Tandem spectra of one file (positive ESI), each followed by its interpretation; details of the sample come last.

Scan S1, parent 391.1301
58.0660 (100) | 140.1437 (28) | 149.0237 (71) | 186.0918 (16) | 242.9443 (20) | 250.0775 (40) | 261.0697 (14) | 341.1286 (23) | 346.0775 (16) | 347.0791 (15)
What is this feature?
Fragments with one fitting formula: 140.1437 C9H18N+, 58.0660 C3H8N+. Formula: undetermined. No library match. Retention 13.4 min.

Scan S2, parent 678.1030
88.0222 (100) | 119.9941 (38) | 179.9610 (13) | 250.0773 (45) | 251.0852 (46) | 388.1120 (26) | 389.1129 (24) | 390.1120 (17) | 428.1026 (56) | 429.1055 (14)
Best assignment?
Formula: undetermined. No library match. Retention 13.4 min.

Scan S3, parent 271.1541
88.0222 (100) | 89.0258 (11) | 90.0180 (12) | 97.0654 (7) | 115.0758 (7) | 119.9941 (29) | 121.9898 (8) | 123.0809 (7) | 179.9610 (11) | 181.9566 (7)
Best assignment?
Fragments with one fitting formula: 123.0809 C8H11O+, 115.0758 C6H11O2+, 97.0654 C6H9O+. Formula: undetermined. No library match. Retention 13.4 min.

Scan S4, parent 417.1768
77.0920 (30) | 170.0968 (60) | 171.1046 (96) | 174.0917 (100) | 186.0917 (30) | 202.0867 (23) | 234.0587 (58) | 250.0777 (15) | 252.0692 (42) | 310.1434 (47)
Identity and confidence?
Formula: undetermined. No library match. Retention 13.5 min.

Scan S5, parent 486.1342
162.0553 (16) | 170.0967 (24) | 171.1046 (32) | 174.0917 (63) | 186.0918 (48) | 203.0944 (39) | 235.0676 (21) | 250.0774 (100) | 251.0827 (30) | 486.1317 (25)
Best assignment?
Tentative formulas, best first: C23H24N3O7S+ 0.14. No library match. Retention 13.5 min.

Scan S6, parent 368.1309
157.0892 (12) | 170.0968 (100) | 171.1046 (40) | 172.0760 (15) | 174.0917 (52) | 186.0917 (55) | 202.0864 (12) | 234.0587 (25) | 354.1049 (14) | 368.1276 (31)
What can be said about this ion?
Formula: undetermined. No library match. Retention 13.5 min.

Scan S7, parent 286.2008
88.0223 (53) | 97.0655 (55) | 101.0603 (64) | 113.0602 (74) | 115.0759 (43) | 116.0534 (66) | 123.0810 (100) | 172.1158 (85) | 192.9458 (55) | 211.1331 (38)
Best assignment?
Fragments with one fitting formula: 123.0810 C8H11O+, 115.0759 C6H11O2+, 113.0602 C6H9O2+, 101.0603 C5H9O2+, 97.0655 C6H9O+. Formula: undetermined. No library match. Retention 13.5 min.

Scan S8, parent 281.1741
88.0223 (25) | 111.0445 (28) "C6H7O2+" | 121.1017 (48) "C9H13+" | 123.0809 (100) "C8H11O+" | 155.0731 (14) | 163.1123 (14) "C11H15O+" | 172.0760 (15) | 186.0919 (35) | 250.0775 (27) | 251.0853 (24)
Best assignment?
Tentative composition C14H26NaO4+. The call may need more than this one scan. Retention 13.5 min.

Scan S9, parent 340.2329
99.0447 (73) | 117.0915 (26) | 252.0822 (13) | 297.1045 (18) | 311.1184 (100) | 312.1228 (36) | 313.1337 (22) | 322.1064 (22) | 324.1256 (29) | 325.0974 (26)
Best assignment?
Fragments with one fitting formula: 117.0915 C6H13O2+, 99.0447 C5H7O2+. Formula: undetermined. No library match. Retention 13.5 min.

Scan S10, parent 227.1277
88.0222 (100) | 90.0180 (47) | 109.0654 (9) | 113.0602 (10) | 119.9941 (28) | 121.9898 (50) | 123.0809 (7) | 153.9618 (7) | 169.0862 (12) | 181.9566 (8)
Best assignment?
Ion formula C12H19O4+; adduct and structure open. This scan alone may not settle the call. Much of the strong signal is not assigned to this ion. Retention 13.5 min.

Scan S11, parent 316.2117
88.0222 (18) | 97.0655 (28) "C6H9O+" | 111.0810 (20) "C7H11O+" | 113.0602 (19) "C6H9O2+" | 115.0759 (30) "C6H11O2+" | 123.0809 (100) "C8H11O+" | 169.0862 (24) "C9H13O3+" | 177.0785 (18) | 223.0969 (24) | 281.1394 (44)
What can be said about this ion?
Ion C16H30NO5+, likely [M+NH4]+ of C16H26O5; structure open. Retention 13.5 min.

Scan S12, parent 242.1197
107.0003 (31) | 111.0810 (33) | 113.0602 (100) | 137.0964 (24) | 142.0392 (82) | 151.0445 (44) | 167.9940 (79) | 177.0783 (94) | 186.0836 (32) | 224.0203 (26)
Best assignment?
Fragments with one fitting formula: 113.0602 C6H9O2+, 111.0810 C7H11O+. Formula: undetermined. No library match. Retention 13.5 min.

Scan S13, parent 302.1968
88.0222 (14) | 95.0863 (12) "C7H11+" | 97.0654 (18) "C6H9O+" | 113.0602 (16) "C6H9O2+" | 123.0809 (21) "C8H11O+" | 169.0864 (33) "C9H13O3+" | 209.1176 (38) "C12H17O3+ (loss of C3H11NO2)" | 227.1281 (15) "C12H19O4+ (loss of C3H9NO)" | 240.2327 (100) | 241.2361 (24)
Annotation?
Ion C15H28NO5+, likely [M+NH4]+ of C15H24O5; structure open. Retention 13.5 min.

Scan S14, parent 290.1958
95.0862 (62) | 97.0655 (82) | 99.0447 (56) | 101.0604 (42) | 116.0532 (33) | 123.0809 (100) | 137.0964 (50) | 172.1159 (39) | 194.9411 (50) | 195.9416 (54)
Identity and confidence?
Fragments with one fitting formula: 101.0604 C5H9O2+, 99.0447 C5H7O2+, 97.0655 C6H9O+, 95.0862 C7H11+. Tentative formulas, best first: C14H28NO5+ 0.14. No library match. Retention 13.5 min.

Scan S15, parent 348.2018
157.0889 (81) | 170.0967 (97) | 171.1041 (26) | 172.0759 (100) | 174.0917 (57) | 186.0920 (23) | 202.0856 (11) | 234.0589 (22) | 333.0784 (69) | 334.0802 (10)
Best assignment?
Tentative formulas, best first: C16H30NO7+ 0.47. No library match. Retention 13.5 min.

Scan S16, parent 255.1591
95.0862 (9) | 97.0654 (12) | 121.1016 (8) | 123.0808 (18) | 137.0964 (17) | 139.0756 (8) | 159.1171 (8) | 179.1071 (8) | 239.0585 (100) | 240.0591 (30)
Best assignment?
Ion C14H23O4+, likely [M+H]+ of C14H22O4; structure open. Retention 13.5 min.

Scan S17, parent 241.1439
88.0223 (26) | 107.0003 (14) | 111.0810 (29) "C7H11O+" | 113.0602 (100) "C6H9O2+" | 121.1016 (15) "C9H13+" | 142.0392 (26) | 151.0446 (14) | 167.9939 (25) | 177.0784 (16) | 177.1278 (19) "C12H17O+ (loss of CH2O2 + H2O)"
Annotation?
Ion C13H21O4+, likely [M+H]+ of C13H20O4; structure open. Retention 13.5 min.

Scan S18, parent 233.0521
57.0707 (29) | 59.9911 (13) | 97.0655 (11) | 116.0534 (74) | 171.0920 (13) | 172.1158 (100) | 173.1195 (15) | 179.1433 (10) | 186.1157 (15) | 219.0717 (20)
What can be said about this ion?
Fragments with one fitting formula: 97.0655 C6H9O+. Formula: undetermined. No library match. Retention 13.5 min.

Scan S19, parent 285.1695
72.0452 (40) | 97.0655 (52) "C6H9O+" | 101.0603 (41) "C5H9O2+" | 113.0603 (50) "C6H9O2+" | 115.0759 (52) "C6H11O2+" | 116.0535 (47) | 123.0809 (100) "C8H11O+" | 169.0863 (44) "C9H13O3+" | 172.1157 (70) | 209.1178 (36) "C12H17O3+ (loss of C3H8O2)"
What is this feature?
Tentative composition C15H25O5+. Retention 13.5 min.

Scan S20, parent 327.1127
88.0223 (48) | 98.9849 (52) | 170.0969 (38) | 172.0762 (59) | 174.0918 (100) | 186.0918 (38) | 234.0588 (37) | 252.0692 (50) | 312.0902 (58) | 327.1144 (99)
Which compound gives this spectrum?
Tentative formulas, best first: C21H15N2O2+ 0.56; C13H19N4O4S+ 0.31. The first would be C21H14N2O2 as [M+H]+. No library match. Retention 13.5 min.

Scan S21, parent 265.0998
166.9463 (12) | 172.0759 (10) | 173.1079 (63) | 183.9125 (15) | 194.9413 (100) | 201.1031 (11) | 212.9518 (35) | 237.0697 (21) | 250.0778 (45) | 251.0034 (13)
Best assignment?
Tentative composition C13H17N2O2S+. The call may need more than this one scan. Retention 13.5 min.

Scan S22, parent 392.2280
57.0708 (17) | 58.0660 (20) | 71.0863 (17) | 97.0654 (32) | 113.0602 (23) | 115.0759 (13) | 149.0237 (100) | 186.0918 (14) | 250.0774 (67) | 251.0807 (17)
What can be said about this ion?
Fragments with one fitting formula: 115.0759 C6H11O2+, 113.0602 C6H9O2+, 97.0654 C6H9O+, 71.0863 C5H11+, 58.0660 C3H8N+, 57.0708 C4H9+. Formula: undetermined. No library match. Retention 13.5 min.

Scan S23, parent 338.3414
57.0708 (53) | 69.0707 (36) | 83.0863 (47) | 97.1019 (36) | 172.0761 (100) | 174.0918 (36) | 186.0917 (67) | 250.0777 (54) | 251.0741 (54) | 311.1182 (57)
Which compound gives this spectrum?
Tentative composition C22H44NO+. The call may need more than this one scan. Retention 13.5 min.

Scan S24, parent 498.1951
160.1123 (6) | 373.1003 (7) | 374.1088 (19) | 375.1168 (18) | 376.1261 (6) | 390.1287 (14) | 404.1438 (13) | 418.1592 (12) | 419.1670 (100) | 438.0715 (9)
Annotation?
Fragments with one fitting formula: 160.1123 C11H14N+. Tentative formulas, best first: C30H29ClN3O2+ 0.41. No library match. Retention 13.5 min.

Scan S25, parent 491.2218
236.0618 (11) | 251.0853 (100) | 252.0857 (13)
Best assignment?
Tentative formulas, best first: C25H35N2O6S+ 0.58. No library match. Retention 13.5 min.

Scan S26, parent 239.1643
101.0604 (14) "C5H9O2+" | 111.0446 (18) "C6H7O2+" | 113.0602 (12) "C6H9O2+" | 121.1017 (29) "C9H13+" | 123.0809 (100) "C8H11O+" | 161.0965 (20) "C11H13O+ (loss of C3H10O2)" | 163.0757 (21) | 163.1120 (20) "C11H15O+ (loss of C3H8O2)" | 179.1071 (66) "C11H15O2+ (loss of C3H8O)" | 181.0865 (13) "C10H13O3+ (loss of C4H10)"
What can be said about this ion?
Ion C14H23O3+, likely [M+H]+ of C14H22O3; structure open. Retention 13.5 min.

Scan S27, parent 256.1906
95.0862 (55) "C7H11+" | 97.0655 (83) "C6H9O+" | 99.0447 (41) "C5H7O2+" | 109.1017 (47) "C8H13+" | 111.0446 (35) "C6H7O2+" | 113.0602 (55) "C6H9O2+" | 121.1016 (41) "C9H13+" | 123.0809 (100) "C8H11O+" | 137.0965 (71) "C9H13O+" | 179.1071 (39) "C11H15O2+ (loss of C3H11NO)"
What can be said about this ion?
Tentative composition C14H26NO3+. Retention 13.5 min.

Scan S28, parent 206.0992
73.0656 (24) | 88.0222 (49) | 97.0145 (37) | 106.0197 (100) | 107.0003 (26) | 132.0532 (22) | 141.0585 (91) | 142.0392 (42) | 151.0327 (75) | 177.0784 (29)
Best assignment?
Formula: undetermined. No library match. Retention 13.6 min.

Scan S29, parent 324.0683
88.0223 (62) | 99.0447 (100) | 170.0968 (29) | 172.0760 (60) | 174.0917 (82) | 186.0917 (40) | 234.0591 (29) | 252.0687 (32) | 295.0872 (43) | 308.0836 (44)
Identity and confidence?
Fragments with one fitting formula: 99.0447 C5H7O2+. Formula: undetermined. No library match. Retention 13.6 min.

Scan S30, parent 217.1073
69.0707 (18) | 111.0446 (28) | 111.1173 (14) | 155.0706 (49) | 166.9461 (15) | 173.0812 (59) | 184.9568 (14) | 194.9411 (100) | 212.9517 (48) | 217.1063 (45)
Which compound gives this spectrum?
Tentative composition C10H17O5+. The call may need more than this one scan. Retention 13.6 min.

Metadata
Source given for the study: environmental samples
Study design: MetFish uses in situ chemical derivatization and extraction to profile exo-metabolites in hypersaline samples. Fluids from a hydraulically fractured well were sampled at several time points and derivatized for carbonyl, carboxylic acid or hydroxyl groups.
Sample: method: amino acid targeted analysis; material: fracking fluid
Data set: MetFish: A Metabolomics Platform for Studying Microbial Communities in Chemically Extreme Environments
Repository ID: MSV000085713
